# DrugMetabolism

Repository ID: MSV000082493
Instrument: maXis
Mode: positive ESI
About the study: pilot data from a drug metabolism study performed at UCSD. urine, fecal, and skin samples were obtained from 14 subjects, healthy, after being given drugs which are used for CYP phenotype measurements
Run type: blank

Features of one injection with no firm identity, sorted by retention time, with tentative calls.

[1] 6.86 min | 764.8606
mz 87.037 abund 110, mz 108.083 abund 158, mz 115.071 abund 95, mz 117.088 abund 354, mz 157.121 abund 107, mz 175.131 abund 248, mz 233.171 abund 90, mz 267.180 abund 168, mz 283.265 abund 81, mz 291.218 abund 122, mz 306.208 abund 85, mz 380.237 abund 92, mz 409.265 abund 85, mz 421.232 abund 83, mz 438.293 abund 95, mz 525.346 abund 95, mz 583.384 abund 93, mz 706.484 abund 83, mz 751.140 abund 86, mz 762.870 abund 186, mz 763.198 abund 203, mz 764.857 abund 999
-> No confident match or formula.

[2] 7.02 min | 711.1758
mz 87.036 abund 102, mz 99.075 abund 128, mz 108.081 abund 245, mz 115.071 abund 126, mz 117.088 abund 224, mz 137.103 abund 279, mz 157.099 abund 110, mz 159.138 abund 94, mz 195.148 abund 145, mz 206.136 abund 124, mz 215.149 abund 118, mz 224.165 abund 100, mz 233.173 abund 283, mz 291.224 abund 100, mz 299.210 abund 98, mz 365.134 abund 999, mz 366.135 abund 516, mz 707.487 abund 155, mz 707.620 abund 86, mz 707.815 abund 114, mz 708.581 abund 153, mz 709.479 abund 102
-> By mass alone: 108.081 C7H10N+.

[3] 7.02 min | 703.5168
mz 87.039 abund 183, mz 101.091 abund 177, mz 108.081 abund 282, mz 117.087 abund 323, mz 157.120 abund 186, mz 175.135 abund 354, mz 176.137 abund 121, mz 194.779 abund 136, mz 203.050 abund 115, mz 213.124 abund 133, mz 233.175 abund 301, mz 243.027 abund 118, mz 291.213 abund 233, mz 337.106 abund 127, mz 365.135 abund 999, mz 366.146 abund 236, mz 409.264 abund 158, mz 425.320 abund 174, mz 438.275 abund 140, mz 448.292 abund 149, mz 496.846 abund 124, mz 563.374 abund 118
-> By mass alone: 108.081 C7H10N+.

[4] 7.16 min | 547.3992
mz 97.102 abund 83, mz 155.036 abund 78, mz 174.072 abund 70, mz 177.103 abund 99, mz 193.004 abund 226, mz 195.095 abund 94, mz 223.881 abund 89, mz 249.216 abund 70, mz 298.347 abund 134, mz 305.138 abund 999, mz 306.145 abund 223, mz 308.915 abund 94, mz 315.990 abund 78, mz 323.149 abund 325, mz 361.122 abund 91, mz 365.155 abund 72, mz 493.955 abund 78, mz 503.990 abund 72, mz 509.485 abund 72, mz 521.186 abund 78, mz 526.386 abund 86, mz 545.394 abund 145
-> Best ion formula, uncertain: C33H55O6+. Class: Benzene and substituted derivatives. (p = 0.81).
Assigned peaks: 323.149: C17H23O6+; 305.138: C17H21O5+; 97.102: C7H13+
Chance of each structure for C33H54O6 [M+H]+: Tris(2-ethylhexyl)trimellitate, CCCCC(CC)COC(=O)c1ccc(C(=O)OCC(CC)CCCC)c(C(=O)OCC(CC)CCCC)c1 0.42; trioctyl benzene-1,2,4-tricarboxylate, CCCCCCCCOC(=O)c1ccc(C(=O)OCCCCCCCC)c(C(=O)OCCCCCCCC)c1 0.16; trioctan-2-yl benzene-1,2,4-tricarboxylate, CCCCCCC(C)OC(=O)c1ccc(C(=O)OC(C)CCCCCC)c(C(=O)OC(C)CCCCCC)c1 0.06; tris(6-methylheptyl) benzene-1,2,4-tricarboxylate, CC(C)CCCCCOC(=O)c1ccc(C(=O)OCCCCCC(C)C)c(C(=O)OCCCCCC(C)C)c1 0.04; other 0.32

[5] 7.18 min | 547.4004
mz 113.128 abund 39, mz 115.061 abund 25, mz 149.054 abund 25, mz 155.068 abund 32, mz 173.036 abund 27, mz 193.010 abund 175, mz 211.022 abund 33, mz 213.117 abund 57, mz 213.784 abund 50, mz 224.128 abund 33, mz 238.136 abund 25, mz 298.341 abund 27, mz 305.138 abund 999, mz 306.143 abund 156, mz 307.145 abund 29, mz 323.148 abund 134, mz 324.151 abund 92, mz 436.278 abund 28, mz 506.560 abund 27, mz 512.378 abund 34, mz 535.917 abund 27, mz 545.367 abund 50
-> C33H55O6+; most likely C33H54O6 as [M+H]+. No structure assigned. A better scan would help confirm this. (p = 0.84).
Assigned peaks: 323.148: C17H23O6+; 305.138: C17H21O5+
Chance of each structure for C33H54O6 [M+H]+: Tris(2-ethylhexyl)trimellitate, CCCCC(CC)COC(=O)c1ccc(C(=O)OCC(CC)CCCC)c(C(=O)OCC(CC)CCCC)c1 0.30; trioctyl benzene-1,2,4-tricarboxylate, CCCCCCCCOC(=O)c1ccc(C(=O)OCCCCCCCC)c(C(=O)OCCCCCCCC)c1 0.11; tris(2-methylheptyl) benzene-1,2,4-tricarboxylate, CCCCCC(C)COC(=O)c1ccc(C(=O)OCC(C)CCCCC)c(C(=O)OCC(C)CCCCC)c1 0.08; CCCCCC(C)COC(=O)c1ccc(C(=O)OCCC(C)CCCC)c(C(=O)OCCCCC(C)CC)c1 0.03; other 0.48

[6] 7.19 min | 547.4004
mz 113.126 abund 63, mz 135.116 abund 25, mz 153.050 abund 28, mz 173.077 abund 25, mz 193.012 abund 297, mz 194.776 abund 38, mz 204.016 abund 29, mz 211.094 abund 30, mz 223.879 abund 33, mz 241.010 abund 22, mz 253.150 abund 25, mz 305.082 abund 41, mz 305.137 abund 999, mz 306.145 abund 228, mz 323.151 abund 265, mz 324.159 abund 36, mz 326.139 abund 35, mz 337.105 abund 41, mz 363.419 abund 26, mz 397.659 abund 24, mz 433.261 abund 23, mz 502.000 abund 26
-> C33H55O6+; most likely C33H54O6 as [M+H]+. No structure assigned. Class: Benzene and substituted derivatives. (p = 0.94).
Assigned peaks: 305.137: C17H21O5+; 193.012: C9H5O5+
Chance of each structure for C33H54O6 [M+H]+: Tris(2-ethylhexyl)trimellitate, CCCCC(CC)COC(=O)c1ccc(C(=O)OCC(CC)CCCC)c(C(=O)OCC(CC)CCCC)c1 0.30; trioctyl benzene-1,2,4-tricarboxylate, CCCCCCCCOC(=O)c1ccc(C(=O)OCCCCCCCC)c(C(=O)OCCCCCCCC)c1 0.14; tris(6-methylheptyl) benzene-1,2,4-tricarboxylate, CC(C)CCCCCOC(=O)c1ccc(C(=O)OCCCCCC(C)C)c(C(=O)OCCCCCC(C)C)c1 0.09; trioctan-2-yl benzene-1,2,4-tricarboxylate, CCCCCCC(C)OC(=O)c1ccc(C(=O)OC(C)CCCCCC)c(C(=O)OC(C)CCCCCC)c1 0.04; other 0.43

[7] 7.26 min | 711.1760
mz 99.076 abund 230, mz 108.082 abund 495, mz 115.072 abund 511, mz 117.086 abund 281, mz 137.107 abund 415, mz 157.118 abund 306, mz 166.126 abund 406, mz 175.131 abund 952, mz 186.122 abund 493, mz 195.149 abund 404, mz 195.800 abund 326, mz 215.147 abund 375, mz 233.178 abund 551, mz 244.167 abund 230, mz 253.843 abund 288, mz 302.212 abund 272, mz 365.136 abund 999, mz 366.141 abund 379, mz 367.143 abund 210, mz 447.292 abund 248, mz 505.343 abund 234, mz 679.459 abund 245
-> By mass alone: 137.107 C8H13N2+, 108.082 C7H10N+.

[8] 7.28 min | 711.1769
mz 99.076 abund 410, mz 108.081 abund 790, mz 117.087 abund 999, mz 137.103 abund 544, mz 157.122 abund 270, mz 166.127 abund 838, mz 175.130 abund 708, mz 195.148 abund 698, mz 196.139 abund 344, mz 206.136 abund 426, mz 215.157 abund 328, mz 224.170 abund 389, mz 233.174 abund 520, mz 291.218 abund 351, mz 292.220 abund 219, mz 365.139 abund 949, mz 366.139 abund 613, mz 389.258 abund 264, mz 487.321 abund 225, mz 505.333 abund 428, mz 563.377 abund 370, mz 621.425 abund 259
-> By mass alone: 108.081 C7H10N+.

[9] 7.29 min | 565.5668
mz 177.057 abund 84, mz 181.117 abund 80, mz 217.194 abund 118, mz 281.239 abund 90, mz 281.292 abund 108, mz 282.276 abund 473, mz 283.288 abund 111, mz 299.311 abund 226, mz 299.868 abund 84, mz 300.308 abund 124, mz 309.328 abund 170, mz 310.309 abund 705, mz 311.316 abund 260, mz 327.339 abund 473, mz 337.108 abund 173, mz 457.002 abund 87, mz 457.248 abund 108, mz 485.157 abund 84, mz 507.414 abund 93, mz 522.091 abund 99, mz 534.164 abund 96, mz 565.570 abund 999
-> Best ion formula, uncertain: C36H73N2O2+. (p = 0.58).
Assigned peaks: 565.570: C36H73N2O2+ (precursor); 327.339: C20H43N2O+; 310.309: C20H40NO+; 309.328: C20H41N2+; 282.276: C18H36NO+; 281.292: C18H37N2+; 217.194: C16H25+
Chance of each structure for C36H72N2O2 [M+H]+: N-[2-(hexadecanoylamino)ethyl]octadecanamide, CCCCCCCCCCCCCCCCCC(=O)NCCNC(=O)CCCCCCCCCCCCCCC 0.31; N-[4-(hexadecanoylamino)butyl]hexadecanamide, CCCCCCCCCCCCCCCC(=O)NCCCCNC(=O)CCCCCCCCCCCCCCC 0.10; other 0.59

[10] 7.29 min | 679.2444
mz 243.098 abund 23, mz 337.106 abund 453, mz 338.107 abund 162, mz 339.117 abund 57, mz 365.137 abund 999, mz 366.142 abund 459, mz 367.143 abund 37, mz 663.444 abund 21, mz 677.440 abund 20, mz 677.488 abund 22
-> No confident match or formula.

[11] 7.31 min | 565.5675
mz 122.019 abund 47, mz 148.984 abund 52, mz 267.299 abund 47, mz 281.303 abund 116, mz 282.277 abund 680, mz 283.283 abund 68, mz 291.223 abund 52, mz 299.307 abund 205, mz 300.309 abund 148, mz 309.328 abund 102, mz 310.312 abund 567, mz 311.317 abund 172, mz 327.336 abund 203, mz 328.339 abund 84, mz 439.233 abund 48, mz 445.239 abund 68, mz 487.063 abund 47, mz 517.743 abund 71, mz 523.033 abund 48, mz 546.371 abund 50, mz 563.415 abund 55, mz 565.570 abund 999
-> Best ion formula, uncertain: C36H73N2O2+. (p = 0.55).
Assigned peaks: 565.570: C36H73N2O2+ (precursor); 327.336: C20H43N2O+; 310.312: C20H40NO+; 299.307: C18H39N2O+; 282.277: C18H36NO+
Chance of each structure for C36H72N2O2 [M+H]+: N-[2-(hexadecanoylamino)ethyl]octadecanamide, CCCCCCCCCCCCCCCCCC(=O)NCCNC(=O)CCCCCCCCCCCCCCC 0.33; N-[4-(hexadecanoylamino)butyl]hexadecanamide, CCCCCCCCCCCCCCCC(=O)NCCCCNC(=O)CCCCCCCCCCCCCCC 0.10; other 0.57

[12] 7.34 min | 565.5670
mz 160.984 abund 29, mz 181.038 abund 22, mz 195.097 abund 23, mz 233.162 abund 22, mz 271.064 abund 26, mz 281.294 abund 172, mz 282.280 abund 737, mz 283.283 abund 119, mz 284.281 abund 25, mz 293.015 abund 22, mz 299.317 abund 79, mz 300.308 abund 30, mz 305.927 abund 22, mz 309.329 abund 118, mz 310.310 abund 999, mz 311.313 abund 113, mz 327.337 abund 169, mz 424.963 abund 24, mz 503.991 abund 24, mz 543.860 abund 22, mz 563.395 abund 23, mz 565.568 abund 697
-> Likely N-[2-(hexadecanoylamino)ethyl]octadecanamide, CCCCCCCCCCCCCCCCCC(=O)NCCNC(=O)CCCCCCCCCCCCCCC or a close isomer (C36H72N2O2, [M+H]+). (p = 0.71).
Assigned peaks: 565.568: C36H73N2O2+ (precursor); 327.337: C20H43N2O+; 310.310: C20H40NO+; 282.280: C18H36NO+; 281.294: C18H37N2+
Chance of each structure for C36H72N2O2 [M+H]+: N-[2-(hexadecanoylamino)ethyl]octadecanamide, CCCCCCCCCCCCCCCCCC(=O)NCCNC(=O)CCCCCCCCCCCCCCC 0.71; other 0.29

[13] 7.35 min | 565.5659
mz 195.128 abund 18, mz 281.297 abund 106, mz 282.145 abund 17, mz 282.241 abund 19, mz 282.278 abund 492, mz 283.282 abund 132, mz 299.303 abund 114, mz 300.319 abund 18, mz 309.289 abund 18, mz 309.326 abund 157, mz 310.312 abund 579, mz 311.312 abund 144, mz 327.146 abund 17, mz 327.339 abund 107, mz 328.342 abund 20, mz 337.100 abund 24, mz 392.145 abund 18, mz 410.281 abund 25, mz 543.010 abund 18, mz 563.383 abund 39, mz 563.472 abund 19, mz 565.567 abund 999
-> Likely N-[2-(hexadecanoylamino)ethyl]octadecanamide, CCCCCCCCCCCCCCCCCC(=O)NCCNC(=O)CCCCCCCCCCCCCCC or a close isomer (C36H72N2O2, [M+H]+). (p = 0.72).
Assigned peaks: 565.567: C36H73N2O2+ (precursor); 327.339: C20H43N2O+; 310.312: C20H40NO+; 309.326: C20H41N2+; 299.303: C18H39N2O+; 282.278: C18H36NO+; 281.297: C18H37N2+
Chance of each structure for C36H72N2O2 [M+H]+: N-[2-(hexadecanoylamino)ethyl]octadecanamide, CCCCCCCCCCCCCCCCCC(=O)NCCNC(=O)CCCCCCCCCCCCCCC 0.72; other 0.28

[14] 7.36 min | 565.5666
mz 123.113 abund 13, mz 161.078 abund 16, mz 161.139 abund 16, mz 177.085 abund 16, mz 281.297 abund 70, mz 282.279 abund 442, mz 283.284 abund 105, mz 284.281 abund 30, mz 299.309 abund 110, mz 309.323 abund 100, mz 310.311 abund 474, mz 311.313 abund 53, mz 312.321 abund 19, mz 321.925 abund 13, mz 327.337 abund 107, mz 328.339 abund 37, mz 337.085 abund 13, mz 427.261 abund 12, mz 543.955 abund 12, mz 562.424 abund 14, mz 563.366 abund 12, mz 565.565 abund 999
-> Likely N-[2-(hexadecanoylamino)ethyl]octadecanamide, CCCCCCCCCCCCCCCCCC(=O)NCCNC(=O)CCCCCCCCCCCCCCC or a close isomer (C36H72N2O2, [M+H]+). (p = 0.72).
Assigned peaks: 565.565: C36H73N2O2+ (precursor); 327.337: C20H43N2O+; 310.311: C20H40NO+; 309.323: C20H41N2+; 282.279: C18H36NO+; 281.297: C18H37N2+
Chance of each structure for C36H72N2O2 [M+H]+: N-[2-(hexadecanoylamino)ethyl]octadecanamide, CCCCCCCCCCCCCCCCCC(=O)NCCNC(=O)CCCCCCCCCCCCCCC 0.72; other 0.28

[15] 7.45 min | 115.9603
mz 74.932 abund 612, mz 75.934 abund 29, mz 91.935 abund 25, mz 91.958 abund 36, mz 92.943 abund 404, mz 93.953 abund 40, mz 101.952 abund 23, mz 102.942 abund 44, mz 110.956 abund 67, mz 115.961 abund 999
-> Likely inorganic or metal-containing ion. (p = 0.80)

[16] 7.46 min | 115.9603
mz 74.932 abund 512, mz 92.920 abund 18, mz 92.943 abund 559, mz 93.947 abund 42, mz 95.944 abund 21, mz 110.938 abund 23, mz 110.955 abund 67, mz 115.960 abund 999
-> Likely inorganic or metal-containing ion. (p = 0.80)

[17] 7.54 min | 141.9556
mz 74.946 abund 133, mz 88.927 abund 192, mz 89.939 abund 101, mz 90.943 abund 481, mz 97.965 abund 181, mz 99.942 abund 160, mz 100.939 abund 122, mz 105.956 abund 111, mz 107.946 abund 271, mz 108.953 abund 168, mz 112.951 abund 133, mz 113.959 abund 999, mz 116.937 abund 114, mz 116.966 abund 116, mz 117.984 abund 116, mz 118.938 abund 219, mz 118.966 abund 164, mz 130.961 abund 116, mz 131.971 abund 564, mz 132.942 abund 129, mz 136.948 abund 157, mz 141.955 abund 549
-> Likely inorganic or metal-containing ion. (p = 0.80)

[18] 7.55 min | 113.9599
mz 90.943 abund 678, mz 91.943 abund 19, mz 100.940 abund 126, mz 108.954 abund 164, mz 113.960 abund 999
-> Likely inorganic or metal-containing ion. (p = 0.80)

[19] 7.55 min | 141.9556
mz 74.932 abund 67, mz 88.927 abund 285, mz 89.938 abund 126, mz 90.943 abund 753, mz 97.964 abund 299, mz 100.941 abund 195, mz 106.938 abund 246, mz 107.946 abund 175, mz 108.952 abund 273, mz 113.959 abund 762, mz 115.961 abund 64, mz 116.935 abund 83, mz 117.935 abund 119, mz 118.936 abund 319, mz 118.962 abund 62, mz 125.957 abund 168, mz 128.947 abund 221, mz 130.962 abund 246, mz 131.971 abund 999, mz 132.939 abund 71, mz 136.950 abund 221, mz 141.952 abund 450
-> Likely inorganic or metal-containing ion. (p = 0.80)

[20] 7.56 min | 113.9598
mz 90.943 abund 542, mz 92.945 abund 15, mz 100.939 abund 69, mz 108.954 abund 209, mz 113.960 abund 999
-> Likely inorganic or metal-containing ion. (p = 0.80)

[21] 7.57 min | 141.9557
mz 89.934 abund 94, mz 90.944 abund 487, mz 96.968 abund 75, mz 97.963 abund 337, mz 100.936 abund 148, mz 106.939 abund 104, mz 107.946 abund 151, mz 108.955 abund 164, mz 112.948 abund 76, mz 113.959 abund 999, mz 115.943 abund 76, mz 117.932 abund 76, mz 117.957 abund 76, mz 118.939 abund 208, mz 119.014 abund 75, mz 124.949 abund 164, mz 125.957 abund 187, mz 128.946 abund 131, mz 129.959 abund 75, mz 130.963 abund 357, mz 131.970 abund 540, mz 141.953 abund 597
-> Likely inorganic or metal-containing ion. (p = 0.80)

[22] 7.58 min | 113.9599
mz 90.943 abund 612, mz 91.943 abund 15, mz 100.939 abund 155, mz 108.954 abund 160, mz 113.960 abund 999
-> Likely inorganic or metal-containing ion. (p = 0.80)

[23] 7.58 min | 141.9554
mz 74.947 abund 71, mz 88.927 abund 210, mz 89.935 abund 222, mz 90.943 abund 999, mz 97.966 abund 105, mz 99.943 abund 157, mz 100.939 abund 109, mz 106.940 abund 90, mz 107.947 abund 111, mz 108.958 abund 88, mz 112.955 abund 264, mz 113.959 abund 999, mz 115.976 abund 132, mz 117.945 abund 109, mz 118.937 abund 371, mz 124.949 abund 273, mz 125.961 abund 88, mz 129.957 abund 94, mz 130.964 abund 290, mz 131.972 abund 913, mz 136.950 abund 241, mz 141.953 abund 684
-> Likely inorganic or metal-containing ion. (p = 0.80)

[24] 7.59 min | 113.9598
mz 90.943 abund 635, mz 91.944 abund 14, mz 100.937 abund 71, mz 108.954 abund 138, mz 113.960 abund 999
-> Likely inorganic or metal-containing ion. (p = 0.80)
